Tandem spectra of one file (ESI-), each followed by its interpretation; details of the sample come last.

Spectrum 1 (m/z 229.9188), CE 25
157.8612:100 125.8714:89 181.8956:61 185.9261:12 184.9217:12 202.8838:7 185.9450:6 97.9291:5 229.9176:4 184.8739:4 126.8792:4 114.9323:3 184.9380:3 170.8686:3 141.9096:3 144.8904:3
Reads as inorganic or metal-containing ion. (p = 0.80) The spectrum may be mixed. It comes off at 1107 s.

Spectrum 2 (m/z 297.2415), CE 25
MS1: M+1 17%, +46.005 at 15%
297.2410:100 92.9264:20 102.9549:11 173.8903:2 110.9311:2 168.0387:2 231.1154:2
Best ion formula, uncertain: C18H33O3-. This scan alone may not settle the call. It comes off at 1107 s.

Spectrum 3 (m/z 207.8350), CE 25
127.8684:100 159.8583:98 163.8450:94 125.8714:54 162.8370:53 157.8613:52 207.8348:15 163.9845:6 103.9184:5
Reads as inorganic or metal-containing ion. (p = 0.80). It comes off at 1105 s.

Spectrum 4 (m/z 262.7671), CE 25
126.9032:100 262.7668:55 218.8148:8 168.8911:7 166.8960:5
Reads as inorganic or metal-containing ion. (p = 0.80). It comes off at 1105 s.

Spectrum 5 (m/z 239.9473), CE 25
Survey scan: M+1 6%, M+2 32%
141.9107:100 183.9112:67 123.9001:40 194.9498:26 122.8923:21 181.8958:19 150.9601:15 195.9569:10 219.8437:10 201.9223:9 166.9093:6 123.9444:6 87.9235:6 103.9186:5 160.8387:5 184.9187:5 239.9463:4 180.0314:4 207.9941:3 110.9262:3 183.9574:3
Reads as inorganic or metal-containing ion. (p = 0.80). It comes off at 1104 s.

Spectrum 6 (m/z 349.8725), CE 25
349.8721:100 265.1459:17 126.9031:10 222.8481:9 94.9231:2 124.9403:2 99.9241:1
Reads as inorganic or metal-containing ion. (p = 0.80). It comes off at 1107 s.

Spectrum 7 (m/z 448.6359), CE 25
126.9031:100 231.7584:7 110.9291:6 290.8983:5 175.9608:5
Reads as inorganic or metal-containing ion. (p = 0.65). It comes off at 1107 s.

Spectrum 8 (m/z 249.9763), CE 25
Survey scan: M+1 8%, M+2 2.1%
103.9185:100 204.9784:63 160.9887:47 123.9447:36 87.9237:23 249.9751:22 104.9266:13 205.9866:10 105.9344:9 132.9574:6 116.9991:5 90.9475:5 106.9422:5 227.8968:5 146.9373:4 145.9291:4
Reads as inorganic or metal-containing ion. (p = 0.80). It comes off at 1105 s.

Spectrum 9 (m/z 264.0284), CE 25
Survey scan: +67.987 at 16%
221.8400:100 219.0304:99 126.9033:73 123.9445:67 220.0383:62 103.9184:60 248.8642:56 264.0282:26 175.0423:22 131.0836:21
Reads as inorganic or metal-containing ion. (p = 0.80). It comes off at 1107 s.

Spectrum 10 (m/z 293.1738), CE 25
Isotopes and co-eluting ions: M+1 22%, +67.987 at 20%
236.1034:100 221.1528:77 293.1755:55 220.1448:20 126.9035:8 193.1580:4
Tentative formulas, best first: C17H25O4- (90% of fragment height). It comes off at 1104 s.

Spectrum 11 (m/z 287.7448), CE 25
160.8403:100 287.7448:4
Reads as inorganic or metal-containing ion. (p = 0.65). It comes off at 1104 s.

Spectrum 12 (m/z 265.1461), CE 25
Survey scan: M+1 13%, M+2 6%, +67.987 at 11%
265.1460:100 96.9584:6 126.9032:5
Reads as inorganic or metal-containing ion. (p = 0.80). It comes off at 1105 s.

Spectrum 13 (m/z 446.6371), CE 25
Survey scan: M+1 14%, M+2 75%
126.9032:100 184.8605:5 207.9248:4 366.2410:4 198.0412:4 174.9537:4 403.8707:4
Reads as inorganic or metal-containing ion. This scan alone may not settle the call. (p = 0.78). It comes off at 1105 s.

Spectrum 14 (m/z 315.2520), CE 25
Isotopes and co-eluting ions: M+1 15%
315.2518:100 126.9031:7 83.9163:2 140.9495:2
Best ion formula, uncertain: C18H35O4-. It comes off at 1108 s.

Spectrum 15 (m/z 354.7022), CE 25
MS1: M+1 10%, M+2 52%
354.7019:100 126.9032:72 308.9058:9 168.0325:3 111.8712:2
Reads as inorganic or metal-containing ion. This scan alone may not settle the call. (p = 0.78). It comes off at 1107 s.

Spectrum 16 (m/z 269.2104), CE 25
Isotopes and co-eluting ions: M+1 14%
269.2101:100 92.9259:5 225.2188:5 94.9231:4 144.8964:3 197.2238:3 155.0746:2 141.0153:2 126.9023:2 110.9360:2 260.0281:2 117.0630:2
Best ion formula, uncertain: C16H29O3-. This scan alone may not settle the call. It comes off at 1104 s.

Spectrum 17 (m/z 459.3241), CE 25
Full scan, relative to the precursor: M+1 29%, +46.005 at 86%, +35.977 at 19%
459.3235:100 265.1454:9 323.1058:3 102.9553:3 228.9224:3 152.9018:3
Best ion formula, uncertain: C32H43O2-. Another ion of the same compound would help confirm this. It comes off at 1106 s.

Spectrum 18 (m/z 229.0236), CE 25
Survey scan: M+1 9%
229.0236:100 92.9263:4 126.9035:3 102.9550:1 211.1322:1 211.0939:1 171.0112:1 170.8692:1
Reads as inorganic or metal-containing ion. (p = 0.80). It comes off at 1106 s.

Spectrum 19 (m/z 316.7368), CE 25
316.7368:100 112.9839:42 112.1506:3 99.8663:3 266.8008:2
Reads as inorganic or metal-containing ion. (p = 0.65) The spectrum may be mixed. It comes off at 1106 s.

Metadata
Organism: Mus musculus
Instrument: Thermo Q Exactive Plus Orbitrap
This injection: treatment: high-fat diet; material: liver; genotype: LBP overexpression knock-in (LBP KI/KI); method: negative mode, reversed phase C18; time: 16 weeks; chromatography: Reversed phase; ACQUITY UPLC CSH C18 (100 x 2.1mm,1.7um)
Title: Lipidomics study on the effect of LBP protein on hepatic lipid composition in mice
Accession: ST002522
